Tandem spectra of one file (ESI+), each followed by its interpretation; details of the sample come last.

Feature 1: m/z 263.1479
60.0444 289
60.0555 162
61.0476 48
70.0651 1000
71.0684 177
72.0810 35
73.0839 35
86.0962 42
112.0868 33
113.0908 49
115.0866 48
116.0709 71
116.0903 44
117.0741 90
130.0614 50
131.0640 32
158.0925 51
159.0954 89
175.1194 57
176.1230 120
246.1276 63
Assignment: Small ions: 158.0925 C6H12N3O2+, 116.0709 C5H10NO2+, 70.0651 C4H8N+, 60.0444 C2H6NO+. Commonly read as 70.0651 (proline immonium), though other structures fit. The spectrum may be mixed. Retention 14.5 min. Energy setting: 50.

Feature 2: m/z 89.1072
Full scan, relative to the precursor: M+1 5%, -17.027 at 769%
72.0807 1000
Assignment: Tentatively Putrescine, NCCCCN (C4H12N2, [M+H]+). Likely class: Organonitrogen compounds. (p = 0.66). Retention 14.6 min. Energy setting: 50.
Structure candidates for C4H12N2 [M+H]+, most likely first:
  Putrescine, NCCCCN, p=66%
  N-Ethylethylenediamine, CCNCCN, p=11%
  none of these, p=23%
Peak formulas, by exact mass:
  72.0807 = C4H10N+ (loss of NH3)

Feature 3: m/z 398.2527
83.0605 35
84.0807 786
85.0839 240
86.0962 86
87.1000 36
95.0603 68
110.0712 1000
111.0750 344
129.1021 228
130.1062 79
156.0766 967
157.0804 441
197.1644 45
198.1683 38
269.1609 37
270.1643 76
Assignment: Small ions: 156.0766 C6H10N3O2+, 129.1021 C6H13N2O+, 110.0712 C5H8N3+, 95.0603 C5H7N2+, 86.0962 C5H12N+, 84.0807 C5H10N+. Commonly read as 110.0712 (histidine immonium), 84.0807 (lysine or pipecolate immonium), though other structures fit. The spectrum may be mixed. Retention 14.5 min. Energy setting: 50.

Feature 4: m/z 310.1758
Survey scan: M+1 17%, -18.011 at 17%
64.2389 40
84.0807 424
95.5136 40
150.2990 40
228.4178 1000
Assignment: Best ion formula, uncertain: C15H24N3O4+. A better scan would help confirm this. Much of the strong signal is not assigned to this ion. Retention 14.5 min. Energy setting: 50.

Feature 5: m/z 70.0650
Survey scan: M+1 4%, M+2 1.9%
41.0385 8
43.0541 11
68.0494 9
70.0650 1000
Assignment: Composition C4H8N+; not identified further. (p = 0.99). Retention 14.6 min. Energy setting: 50.
Peak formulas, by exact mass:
  41.0385 = C3H5+ (loss of CH3N)
  43.0541 = C3H7+ (loss of HCN)
  70.0650 = precursor

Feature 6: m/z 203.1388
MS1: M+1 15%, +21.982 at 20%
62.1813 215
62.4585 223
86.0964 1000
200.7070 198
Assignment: C9H19N2O3+; most likely C9H18N2O3 as [M+H]+. No structure assigned. A better scan would help confirm this. (p = 0.78). Retention 14.5 min. Energy setting: 50.
Structure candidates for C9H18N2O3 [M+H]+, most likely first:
  Ala-Leu, CC(C)CC(NC(=O)C(C)N)C(=O)O, p=33%
  Leu-ala, CC(C)CC(N)C(=O)NC(C)C(=O)O, p=5%
  Ala-Ile, CCC(C)C(NC(=O)C(C)N)C(=O)O, p=5%
  none of these, p=57%
Peak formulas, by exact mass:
  86.0964 = C5H12N+ (loss of C4H7NO3)

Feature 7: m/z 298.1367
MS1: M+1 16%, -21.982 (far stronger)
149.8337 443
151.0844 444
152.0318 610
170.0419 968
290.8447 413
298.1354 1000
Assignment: Best ion formula, uncertain: C11H21N3NaO5+. (p = 0.52). Retention 14.6 min. Energy setting: 50.
Peak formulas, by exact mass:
  151.0844 = C6H12N2NaO+ (loss of C5H9NO4)
  152.0318 = C5H7NNaO3+ (loss of C6H14N2O2)
  170.0419 = C5H9NNaO4+ (loss of C6H12N2O)
  298.1354 = precursor

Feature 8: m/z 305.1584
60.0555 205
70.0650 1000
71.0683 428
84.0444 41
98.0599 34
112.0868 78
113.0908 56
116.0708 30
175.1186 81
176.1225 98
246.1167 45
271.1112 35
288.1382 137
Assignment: Small ions: 112.0868 C5H10N3+, 70.0650 C4H8N+. Commonly read as 70.0650 (proline immonium), though other structures fit. The spectrum may be mixed. Retention 14.6 min. Energy setting: 50.

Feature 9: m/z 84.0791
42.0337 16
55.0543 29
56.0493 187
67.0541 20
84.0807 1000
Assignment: C5H10N+; most likely C5H9N as [M+H]+. No structure assigned. (p = 0.87). Retention 14.6 min. Energy setting: 50.
Structure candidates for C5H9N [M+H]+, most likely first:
  Pentanenitrile, CCCCC#N, p=11%
  2-ethyl-3-methyl-2H-azirine, CCC1N=C1C, p=5%
  2-Methylbutyronitrile, CCC(C)C#N, p=5%
  none of these, p=79%
Peak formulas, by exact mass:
  42.0337 = C2H4N+ (loss of C3H6)
  55.0543 = C4H7+ (loss of CH3N)
  56.0493 = C3H6N+ (loss of C2H4)
  67.0541 = C5H7+ (loss of NH3)
  84.0807 = precursor

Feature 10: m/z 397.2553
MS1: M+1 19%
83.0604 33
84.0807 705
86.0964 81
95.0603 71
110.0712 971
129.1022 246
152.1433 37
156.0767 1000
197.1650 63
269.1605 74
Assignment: [M+H]+ of C18H32N6O4; a weak lead is CC(C)CC(NC(=O)C(Cc1cnc[nH]1)NC(=O)C(N)CCCCN)C(=O)O or something close to it. (p = 0.53). Retention 14.5 min. Energy setting: 50.
Peak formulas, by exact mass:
  84.0807 = C5H10N+
  86.0964 = C5H12N+
  95.0603 = C5H7N2+
  110.0712 = C5H8N3+
  129.1022 = C6H13N2O+
  156.0767 = C6H10N3O2+
  197.1650 = C11H21N2O+
  269.1605 = C12H21N4O3+ (loss of C6H12N2O)

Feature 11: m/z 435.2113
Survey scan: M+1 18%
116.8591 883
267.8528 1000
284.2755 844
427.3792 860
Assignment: Composition C18H32KN6O4+; not identified further. Another ion of the same compound would help confirm this. Much of the strong signal is not assigned to this ion. Retention 14.5 min. Energy setting: 50.

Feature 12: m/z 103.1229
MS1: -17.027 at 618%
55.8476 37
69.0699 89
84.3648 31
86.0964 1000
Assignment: C5H14N2, seen as [M+H]+; assigned to Cadaverine, NCCCCCN. Likely class: Organonitrogen compounds. (p = 0.91). Retention 14.5 min. Energy setting: 50.
Structure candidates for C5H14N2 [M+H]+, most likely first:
  Cadaverine, NCCCCCN, p=91%
  none of these, p=9%
Peak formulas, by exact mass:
  86.0964 = C5H12N+ (loss of NH3)

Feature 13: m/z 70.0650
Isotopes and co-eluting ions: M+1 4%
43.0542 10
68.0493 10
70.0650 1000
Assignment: Composition C4H8N+; not identified further. Retention 14.5 min. Energy setting: 50.

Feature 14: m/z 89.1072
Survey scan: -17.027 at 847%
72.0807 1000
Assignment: C4H13N2+; most likely C4H12N2 as [M+H]+. No structure assigned. A better scan would help confirm this. (p = 0.78). Retention 14.5 min. Energy setting: 50.
Structure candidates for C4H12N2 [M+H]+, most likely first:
  Putrescine, NCCCCN, p=14%
  1,1-Dimethylethylenediamine, CN(C)CCN, p=4%
  N'-methylpropane-1,3-diamine, CNCCCN, p=3%
  N-Ethylethylenediamine, CCNCCN, p=3%
  none of these, p=76%
Peak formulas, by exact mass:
  72.0807 = C4H10N+ (loss of NH3)

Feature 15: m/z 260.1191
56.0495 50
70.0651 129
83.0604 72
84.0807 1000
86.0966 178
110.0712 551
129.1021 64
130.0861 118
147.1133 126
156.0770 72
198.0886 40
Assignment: Small ions: 156.0770 C6H10N3O2+, 129.1021 C6H13N2O+, 110.0712 C5H8N3+, 83.0604 C4H7N2+, 70.0651 C4H8N+. Commonly read as 110.0712 (histidine immonium), though other structures fit. The spectrum may be mixed. Retention 14.5 min. Energy setting: 50.

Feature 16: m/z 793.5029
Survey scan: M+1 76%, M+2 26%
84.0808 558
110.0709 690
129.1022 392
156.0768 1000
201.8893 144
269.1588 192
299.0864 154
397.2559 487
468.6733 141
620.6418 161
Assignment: Best ion formula, uncertain: C36H65N12O8+. (p = 0.87). Retention 14.5 min. Energy setting: 50.
Peak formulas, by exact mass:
  84.0808 = C5H10N+
  110.0709 = C5H8N3+
  129.1022 = C6H13N2O+
  156.0768 = C6H10N3O2+
  299.0864 = C12H15N2O7+

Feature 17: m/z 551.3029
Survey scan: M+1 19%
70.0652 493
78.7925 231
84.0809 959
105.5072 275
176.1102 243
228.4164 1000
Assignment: Best ion formula, uncertain: C22H43N6O10+. Another ion of the same compound would help confirm this. Retention 14.5 min. Energy setting: 50.

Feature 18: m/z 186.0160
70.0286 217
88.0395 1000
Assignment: [M+H]+ of C3H8NO6P, probably O-phosphoserine, NC(COP(=O)(O)O)C(=O)O. (p = 0.89). Retention 14.5 min. Energy setting: 50.
Structure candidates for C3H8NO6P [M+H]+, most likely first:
  O-phosphoserine, NC(COP(=O)(O)O)C(=O)O, p=89%
  none of these, p=11%
Peak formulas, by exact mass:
  70.0286 = C3H4NO+ (loss of H5O5P)
  88.0395 = C3H6NO2+ (loss of H3PO4)

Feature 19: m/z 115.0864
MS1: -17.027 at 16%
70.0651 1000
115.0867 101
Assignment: Composition C5H11N2O+; not identified further. (p = 1.00). Retention 14.5 min. Energy setting: 50.
Structure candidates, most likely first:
  3-aminopiperidin-2-one, NC1CCCNC1=O as [M+H]+, p=22%
  Ornithine, NCCCC(N)C(=O)O as [M+H-H2O]+, p=22%
  none of these, p=56%
Peak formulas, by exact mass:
  70.0651 = C4H8N+ (loss of CH3NO)
  115.0867 = precursor

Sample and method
MS platform: Thermo Orbitrap Exploris 240
Run type: pooled QC
Run details: material: Bacterial cells
Project: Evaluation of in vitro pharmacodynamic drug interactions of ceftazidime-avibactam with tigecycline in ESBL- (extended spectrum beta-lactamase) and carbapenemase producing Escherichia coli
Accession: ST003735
